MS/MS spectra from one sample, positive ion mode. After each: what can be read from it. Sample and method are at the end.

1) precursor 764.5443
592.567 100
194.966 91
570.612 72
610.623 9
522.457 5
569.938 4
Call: Tentative composition C40H79NO10P+. This scan alone may not settle the call. Elutes at 16.2 min.

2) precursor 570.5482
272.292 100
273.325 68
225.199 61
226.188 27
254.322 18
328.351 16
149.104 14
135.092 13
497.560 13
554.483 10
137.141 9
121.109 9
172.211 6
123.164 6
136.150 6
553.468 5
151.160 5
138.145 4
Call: Tentative composition C35H72NO4+. This scan alone may not settle the call. Some main peaks are unassigned, so the spectrum may be mixed. Elutes at 16.4 min.

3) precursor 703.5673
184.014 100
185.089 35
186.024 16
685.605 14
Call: Tentative composition C47H75O4+. This scan alone may not settle the call. Elutes at 16.6 min.

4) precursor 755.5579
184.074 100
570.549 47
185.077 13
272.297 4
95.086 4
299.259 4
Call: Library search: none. Tentative formulas, best first: C45H75N2O7+ (73% of fragment height). Elutes at 16.4 min.

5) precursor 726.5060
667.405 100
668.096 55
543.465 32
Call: Tentative composition C38H74NNaO8P+. This scan alone may not settle the call. Some main peaks are unassigned, so the spectrum may be mixed. Elutes at 16.4 min.

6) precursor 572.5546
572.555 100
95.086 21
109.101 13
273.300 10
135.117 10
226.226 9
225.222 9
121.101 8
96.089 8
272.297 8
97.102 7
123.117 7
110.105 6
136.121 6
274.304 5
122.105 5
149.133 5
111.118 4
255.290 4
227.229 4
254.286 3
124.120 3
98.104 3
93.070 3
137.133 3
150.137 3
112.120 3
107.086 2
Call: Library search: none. Formula: undetermined. Fragments with one fitting formula: 149.133 C11H17+, 137.133 C10H17+, 135.117 C10H15+, 123.117 C9H15+, 121.101 C9H13+, 111.118 C8H15+, 109.101 C8H13+, 107.086 C8H11+, 97.102 C7H13+, 95.086 C7H11+, 93.070 C7H9+. Elutes at 16.3 min.

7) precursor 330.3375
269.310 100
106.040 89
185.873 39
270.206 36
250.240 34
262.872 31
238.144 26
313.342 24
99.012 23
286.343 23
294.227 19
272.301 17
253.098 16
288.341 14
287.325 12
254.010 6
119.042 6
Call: Tentative composition C20H44NO2+. Some main peaks are unassigned, so the spectrum may be mixed. Elutes at 16.6 min.

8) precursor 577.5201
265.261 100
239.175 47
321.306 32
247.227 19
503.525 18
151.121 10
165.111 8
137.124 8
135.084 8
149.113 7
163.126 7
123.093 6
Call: The ion is C37H69O4+. This scan alone may not settle the call. Some main peaks are unassigned, so the spectrum may be mixed. Elutes at 16.8 min.

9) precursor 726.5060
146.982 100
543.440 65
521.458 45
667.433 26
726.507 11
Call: Likely formula C38H74NO8P ([M+Na]+, ion C38H74NNaO8P+). Estimated probability 0.87. Elutes at 16.4 min.
Annotated peaks: 726.507 precursor | 667.433 C35H65NaO8P+ (C3H9N lost) | 521.458 C33H61O4+ | 146.982 C2H5NaO4P+

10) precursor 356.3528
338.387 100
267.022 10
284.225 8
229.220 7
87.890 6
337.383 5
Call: The ion is C22H46NO2+. Some main peaks are unassigned, so the spectrum may be mixed. Elutes at 16.2 min.

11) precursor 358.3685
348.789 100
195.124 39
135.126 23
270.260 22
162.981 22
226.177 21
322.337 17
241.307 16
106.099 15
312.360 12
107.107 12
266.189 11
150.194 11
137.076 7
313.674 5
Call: Tentative composition C22H48NO2+. Some main peaks are unassigned, so the spectrum may be mixed. Elutes at 16.2 min.

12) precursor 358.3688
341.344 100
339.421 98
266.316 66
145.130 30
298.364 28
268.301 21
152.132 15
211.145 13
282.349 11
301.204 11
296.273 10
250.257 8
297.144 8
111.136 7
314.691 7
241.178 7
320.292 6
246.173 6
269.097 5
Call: The ion is C22H48NO2+. Elutes at 16.5 min.

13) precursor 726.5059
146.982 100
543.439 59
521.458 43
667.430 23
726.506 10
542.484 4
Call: Likely formula C38H74NO8P ([M+Na]+, ion C38H74NNaO8P+). Estimated probability 0.87. Elutes at 16.5 min.
Annotated peaks: 726.506 precursor | 667.430 C35H65NaO8P+ (C3H9N lost) | 543.439 C33H60NaO4+ | 521.458 C33H61O4+ | 146.982 C2H5NaO4P+

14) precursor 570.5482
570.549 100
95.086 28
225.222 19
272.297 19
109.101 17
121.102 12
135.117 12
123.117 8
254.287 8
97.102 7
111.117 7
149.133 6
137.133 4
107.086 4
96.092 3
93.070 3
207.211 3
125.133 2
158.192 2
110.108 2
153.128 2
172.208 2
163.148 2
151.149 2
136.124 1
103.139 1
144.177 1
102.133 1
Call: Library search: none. Formula: undetermined. Fragments with one fitting formula: 163.148 C12H19+, 153.128 C10H17O+, 151.149 C11H19+, 149.133 C11H17+, 137.133 C10H17+, 135.117 C10H15+, 125.133 C9H17+, 123.117 C9H15+, 121.102 C9H13+, 111.117 C8H15+, 109.101 C8H13+, 107.086 C8H11+, 97.102 C7H13+, 95.086 C7H11+, 93.070 C7H9+. Elutes at 16.3 min.

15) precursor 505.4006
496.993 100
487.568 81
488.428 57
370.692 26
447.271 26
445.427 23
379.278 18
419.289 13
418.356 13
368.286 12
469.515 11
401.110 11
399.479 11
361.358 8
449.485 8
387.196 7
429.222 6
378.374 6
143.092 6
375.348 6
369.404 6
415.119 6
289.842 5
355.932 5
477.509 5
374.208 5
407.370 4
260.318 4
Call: Tentative composition C30H53N2O4+. This scan alone may not settle the call. Some main peaks are unassigned, so the spectrum may be mixed. Elutes at 16.3 min.

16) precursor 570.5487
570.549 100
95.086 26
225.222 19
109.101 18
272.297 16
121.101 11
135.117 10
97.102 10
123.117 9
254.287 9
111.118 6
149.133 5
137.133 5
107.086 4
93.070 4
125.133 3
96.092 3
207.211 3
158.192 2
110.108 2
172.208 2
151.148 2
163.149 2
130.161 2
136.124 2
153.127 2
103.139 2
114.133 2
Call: Tentative composition C35H72NO4+. This scan alone may not settle the call. Estimated probability 0.71. Elutes at 16.6 min.
Annotated peaks: 570.549 precursor | 225.222 C15H29O+ | 207.211 C15H27+ | 163.149 C12H19+ | 153.127 C10H17O+ | 151.148 C11H19+ | 149.133 C11H17+ | 137.133 C10H17+ | 135.117 C10H15+ | 125.133 C9H17+ | 123.117 C9H15+ | 121.101 C9H13+ | 111.118 C8H15+ | 109.101 C8H13+ | 107.086 C8H11+ | 97.102 C7H13+ | 95.086 C7H11+ | 93.070 C7H9+

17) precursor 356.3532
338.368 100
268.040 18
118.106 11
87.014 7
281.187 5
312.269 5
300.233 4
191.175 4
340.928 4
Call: Tentative composition C22H46NO2+. Some main peaks are unassigned, so the spectrum may be mixed. Elutes at 16.5 min.

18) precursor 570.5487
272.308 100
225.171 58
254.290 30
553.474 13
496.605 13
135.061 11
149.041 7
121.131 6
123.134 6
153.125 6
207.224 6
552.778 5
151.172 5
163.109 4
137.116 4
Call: Tentative composition C35H72NO4+. This scan alone may not settle the call. Some main peaks are unassigned, so the spectrum may be mixed. Elutes at 16.6 min.

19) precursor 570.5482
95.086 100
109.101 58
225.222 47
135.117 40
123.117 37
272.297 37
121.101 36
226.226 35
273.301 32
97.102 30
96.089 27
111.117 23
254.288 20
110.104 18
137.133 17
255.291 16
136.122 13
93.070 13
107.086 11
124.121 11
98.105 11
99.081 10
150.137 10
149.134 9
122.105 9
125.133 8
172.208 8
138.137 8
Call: Tentative composition C35H72NO4+. This scan alone may not settle the call. Estimated probability 0.64. Elutes at 16.4 min.
Annotated peaks: 225.222 C15H29O+ | 149.134 C11H17+ | 137.133 C10H17+ | 135.117 C10H15+ | 125.133 C9H17+ | 123.117 C9H15+ | 121.101 C9H13+ | 111.117 C8H15+ | 109.101 C8H13+ | 107.086 C8H11+ | 99.081 C6H11O+ | 97.102 C7H13+ | 95.086 C7H11+ | 93.070 C7H9+

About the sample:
Organism: Homo sapiens
Mass spectrometer: LTQ Orbitrap Velos
Study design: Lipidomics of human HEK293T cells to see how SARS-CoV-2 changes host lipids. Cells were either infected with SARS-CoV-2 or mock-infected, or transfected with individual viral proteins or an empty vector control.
Material: cells
Time: 48 h
Treatment: viral protein NSP10 plasmid
Strain: HEK293T
Project: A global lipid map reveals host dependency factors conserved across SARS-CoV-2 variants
